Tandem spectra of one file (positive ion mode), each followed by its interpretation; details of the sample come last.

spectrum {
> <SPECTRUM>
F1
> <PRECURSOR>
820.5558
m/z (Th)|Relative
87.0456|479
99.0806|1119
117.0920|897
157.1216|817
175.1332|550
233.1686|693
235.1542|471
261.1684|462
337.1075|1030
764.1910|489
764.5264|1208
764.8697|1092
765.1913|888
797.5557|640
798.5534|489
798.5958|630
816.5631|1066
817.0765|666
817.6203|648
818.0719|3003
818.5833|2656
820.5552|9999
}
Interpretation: By mass alone: 157.1216 C9H17O2+, 99.0806 C6H11O+. RT 578 s.

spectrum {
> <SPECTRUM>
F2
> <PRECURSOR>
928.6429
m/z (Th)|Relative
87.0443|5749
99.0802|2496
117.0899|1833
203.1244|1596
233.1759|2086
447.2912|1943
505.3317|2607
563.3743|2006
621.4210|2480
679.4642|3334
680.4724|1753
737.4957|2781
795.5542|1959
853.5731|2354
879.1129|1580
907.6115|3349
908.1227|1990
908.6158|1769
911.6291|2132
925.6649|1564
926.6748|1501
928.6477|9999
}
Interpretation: By mass alone: 99.0802 C6H11O+, 87.0443 C4H7O2+. RT 579 s.

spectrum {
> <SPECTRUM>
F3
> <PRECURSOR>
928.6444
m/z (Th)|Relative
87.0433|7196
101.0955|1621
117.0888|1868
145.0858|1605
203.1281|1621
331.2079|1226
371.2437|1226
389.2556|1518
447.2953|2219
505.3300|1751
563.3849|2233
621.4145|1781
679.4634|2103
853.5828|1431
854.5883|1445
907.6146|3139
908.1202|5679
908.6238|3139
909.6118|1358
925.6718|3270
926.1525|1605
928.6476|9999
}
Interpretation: By mass alone: 145.0858 C7H13O3+, 101.0955 C6H13O+, 87.0433 C4H7O2+. RT 580 s.

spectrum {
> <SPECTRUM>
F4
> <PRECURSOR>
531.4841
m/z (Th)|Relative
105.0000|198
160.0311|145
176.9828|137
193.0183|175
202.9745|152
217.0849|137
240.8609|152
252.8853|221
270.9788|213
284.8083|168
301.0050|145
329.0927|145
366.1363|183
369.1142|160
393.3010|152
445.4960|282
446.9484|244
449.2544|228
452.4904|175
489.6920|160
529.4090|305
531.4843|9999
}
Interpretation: Tentative composition C32H64N2NaO2+. Another ion of the same compound would help confirm this. RT 581 s.

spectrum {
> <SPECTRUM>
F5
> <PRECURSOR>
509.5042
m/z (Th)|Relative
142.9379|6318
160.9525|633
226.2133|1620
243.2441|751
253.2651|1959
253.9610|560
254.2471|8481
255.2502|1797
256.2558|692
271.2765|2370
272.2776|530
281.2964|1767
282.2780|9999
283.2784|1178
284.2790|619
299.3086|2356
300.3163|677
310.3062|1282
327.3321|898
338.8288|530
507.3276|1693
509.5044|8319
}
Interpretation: Ion formula C32H65N2O2+; adduct and structure open. This scan alone may not settle the call. RT 582 s.

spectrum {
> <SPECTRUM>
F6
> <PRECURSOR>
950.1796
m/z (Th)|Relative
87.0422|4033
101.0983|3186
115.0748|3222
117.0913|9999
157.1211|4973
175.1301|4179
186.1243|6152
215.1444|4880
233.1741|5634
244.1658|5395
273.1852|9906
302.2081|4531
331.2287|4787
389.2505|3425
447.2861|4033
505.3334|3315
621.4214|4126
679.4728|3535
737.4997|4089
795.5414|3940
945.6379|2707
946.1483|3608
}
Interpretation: By mass alone: 117.0913 C6H13O2+, 115.0748 C6H11O2+. RT 586 s.

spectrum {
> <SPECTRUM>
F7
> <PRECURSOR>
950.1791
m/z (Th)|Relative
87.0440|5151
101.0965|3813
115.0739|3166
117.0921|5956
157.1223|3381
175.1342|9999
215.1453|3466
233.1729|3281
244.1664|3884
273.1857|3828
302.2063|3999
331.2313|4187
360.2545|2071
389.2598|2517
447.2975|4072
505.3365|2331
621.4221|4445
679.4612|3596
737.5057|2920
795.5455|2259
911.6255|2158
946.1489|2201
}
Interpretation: By mass alone: 157.1223 C9H17O2+, 101.0965 C6H13O+, 87.0440 C4H7O2+. RT 588 s.

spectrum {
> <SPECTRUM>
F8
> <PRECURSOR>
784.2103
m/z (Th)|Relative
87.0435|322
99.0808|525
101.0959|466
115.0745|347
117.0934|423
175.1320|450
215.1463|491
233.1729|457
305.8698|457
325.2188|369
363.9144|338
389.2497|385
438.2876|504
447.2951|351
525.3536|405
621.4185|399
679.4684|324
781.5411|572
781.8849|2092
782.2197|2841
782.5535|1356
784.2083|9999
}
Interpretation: By mass alone: 101.0959 C6H13O+, 99.0808 C6H11O+, 87.0435 C4H7O2+. RT 590 s.

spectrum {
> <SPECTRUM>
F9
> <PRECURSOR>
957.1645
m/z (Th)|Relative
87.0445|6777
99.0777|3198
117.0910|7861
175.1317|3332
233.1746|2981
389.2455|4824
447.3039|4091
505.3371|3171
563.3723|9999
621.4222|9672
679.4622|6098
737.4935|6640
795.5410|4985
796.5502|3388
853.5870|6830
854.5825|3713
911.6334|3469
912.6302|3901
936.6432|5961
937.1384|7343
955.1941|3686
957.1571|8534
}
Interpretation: By mass alone: 117.0910 C6H13O2+. RT 590 s.

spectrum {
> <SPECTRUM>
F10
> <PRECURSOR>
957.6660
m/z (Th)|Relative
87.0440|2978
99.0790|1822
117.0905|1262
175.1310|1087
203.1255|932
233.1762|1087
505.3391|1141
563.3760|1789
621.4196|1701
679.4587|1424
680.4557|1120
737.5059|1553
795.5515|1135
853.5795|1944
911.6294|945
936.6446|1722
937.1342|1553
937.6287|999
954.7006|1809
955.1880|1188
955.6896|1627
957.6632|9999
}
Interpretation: By mass alone: 117.0905 C6H13O2+, 87.0440 C4H7O2+. RT 591 s.

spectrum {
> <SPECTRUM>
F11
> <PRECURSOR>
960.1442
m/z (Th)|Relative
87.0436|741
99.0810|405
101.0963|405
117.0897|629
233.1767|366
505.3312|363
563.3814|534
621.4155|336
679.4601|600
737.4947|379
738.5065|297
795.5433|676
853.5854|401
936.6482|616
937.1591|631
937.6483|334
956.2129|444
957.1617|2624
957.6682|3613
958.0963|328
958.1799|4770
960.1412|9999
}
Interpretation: By mass alone: 101.0963 C6H13O+, 87.0436 C4H7O2+. RT 592 s.

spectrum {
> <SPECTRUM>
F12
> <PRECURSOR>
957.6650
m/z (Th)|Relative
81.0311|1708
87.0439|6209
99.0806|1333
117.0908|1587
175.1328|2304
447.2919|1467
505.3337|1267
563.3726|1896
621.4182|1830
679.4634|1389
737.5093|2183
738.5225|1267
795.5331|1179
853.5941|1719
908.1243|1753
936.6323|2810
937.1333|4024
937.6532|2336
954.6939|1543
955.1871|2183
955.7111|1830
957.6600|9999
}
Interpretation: By mass alone: 117.0908 C6H13O2+, 99.0806 C6H11O+, 87.0439 C4H7O2+. RT 593 s.

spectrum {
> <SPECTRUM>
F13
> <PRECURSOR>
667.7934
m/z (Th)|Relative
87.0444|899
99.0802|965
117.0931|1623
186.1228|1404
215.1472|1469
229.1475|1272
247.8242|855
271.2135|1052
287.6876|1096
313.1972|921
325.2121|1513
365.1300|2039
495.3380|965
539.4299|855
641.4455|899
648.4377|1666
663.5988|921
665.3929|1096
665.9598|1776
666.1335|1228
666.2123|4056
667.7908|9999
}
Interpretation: By mass alone: 99.0802 C6H11O+, 87.0444 C4H7O2+. RT 593 s.

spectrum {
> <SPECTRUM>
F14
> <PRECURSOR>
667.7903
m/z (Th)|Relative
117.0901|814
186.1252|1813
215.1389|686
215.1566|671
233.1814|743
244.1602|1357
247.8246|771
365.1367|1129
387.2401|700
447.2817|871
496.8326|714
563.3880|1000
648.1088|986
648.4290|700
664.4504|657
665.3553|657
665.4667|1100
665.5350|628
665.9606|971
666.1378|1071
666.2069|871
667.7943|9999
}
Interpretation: Reads as inorganic or metal-containing ion. This scan alone may not settle the call. RT 594 s.

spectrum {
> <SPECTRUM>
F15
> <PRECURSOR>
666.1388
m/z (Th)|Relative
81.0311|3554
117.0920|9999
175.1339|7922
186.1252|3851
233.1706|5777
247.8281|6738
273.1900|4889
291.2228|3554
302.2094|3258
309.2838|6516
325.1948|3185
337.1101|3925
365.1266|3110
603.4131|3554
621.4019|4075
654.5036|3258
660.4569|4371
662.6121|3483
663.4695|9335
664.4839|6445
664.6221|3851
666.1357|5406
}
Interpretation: Reads as inorganic or metal-containing ion. This scan alone may not settle the call. RT 594 s.

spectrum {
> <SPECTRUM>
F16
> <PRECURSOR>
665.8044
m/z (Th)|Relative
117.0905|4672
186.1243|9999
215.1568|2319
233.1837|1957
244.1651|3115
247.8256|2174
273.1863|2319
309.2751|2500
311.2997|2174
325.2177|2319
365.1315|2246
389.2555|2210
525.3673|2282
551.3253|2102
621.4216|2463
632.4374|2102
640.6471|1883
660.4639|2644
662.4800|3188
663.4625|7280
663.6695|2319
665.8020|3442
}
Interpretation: Reads as inorganic or metal-containing ion. This scan alone may not settle the call. RT 595 s.

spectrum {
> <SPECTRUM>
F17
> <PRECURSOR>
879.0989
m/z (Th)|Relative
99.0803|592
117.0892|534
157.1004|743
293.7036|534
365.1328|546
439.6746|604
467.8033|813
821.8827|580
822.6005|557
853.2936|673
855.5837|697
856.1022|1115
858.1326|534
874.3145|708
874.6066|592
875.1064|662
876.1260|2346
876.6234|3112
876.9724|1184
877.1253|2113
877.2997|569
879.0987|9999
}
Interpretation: By mass alone: 157.1004 C12H13+, 99.0803 C6H11O+. RT 599 s.

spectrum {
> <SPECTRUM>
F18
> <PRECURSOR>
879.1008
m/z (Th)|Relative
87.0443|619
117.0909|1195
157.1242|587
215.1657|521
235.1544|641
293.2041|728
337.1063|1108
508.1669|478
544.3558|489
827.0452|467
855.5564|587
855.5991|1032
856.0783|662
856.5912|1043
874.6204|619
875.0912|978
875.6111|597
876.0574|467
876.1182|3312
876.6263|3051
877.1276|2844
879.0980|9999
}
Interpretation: By mass alone: 117.0909 C6H13O2+, 87.0443 C4H7O2+. RT 600 s.

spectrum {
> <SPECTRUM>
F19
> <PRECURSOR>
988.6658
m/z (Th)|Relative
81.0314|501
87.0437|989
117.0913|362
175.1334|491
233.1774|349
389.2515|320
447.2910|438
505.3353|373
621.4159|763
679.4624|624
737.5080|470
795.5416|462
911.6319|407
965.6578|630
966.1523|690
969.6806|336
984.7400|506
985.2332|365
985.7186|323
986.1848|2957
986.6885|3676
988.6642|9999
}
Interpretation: By mass alone: 117.0913 C6H13O2+, 87.0437 C4H7O2+. RT 603 s.

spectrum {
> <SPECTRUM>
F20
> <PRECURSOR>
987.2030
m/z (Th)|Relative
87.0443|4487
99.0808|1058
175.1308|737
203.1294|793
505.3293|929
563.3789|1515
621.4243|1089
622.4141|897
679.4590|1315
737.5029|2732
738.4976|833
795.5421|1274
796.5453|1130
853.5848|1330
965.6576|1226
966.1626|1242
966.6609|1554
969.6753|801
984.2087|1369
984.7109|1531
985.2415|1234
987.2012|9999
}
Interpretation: By mass alone: 99.0808 C6H11O+, 87.0443 C4H7O2+. RT 605 s.

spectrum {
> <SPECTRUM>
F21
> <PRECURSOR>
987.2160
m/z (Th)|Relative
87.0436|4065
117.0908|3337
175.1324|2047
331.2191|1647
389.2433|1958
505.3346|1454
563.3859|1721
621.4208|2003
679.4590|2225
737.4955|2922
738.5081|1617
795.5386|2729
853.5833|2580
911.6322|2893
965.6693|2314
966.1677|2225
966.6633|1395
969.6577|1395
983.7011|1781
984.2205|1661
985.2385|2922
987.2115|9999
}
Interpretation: By mass alone: 117.0908 C6H13O2+, 87.0436 C4H7O2+. RT 606 s.

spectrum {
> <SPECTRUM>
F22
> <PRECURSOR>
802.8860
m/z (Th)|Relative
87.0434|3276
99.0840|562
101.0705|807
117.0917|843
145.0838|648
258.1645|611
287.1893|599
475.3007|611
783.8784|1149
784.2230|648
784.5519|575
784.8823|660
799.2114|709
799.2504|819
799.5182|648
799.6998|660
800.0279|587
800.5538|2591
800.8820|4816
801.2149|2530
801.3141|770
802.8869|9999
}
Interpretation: By mass alone: 101.0705 C4H9N2O+, 87.0434 C4H7O2+. RT 609 s.

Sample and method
Organism or sample type: Homo sapiens
MS platform: maXis
Material: feces
Data set: Danone fermentation study
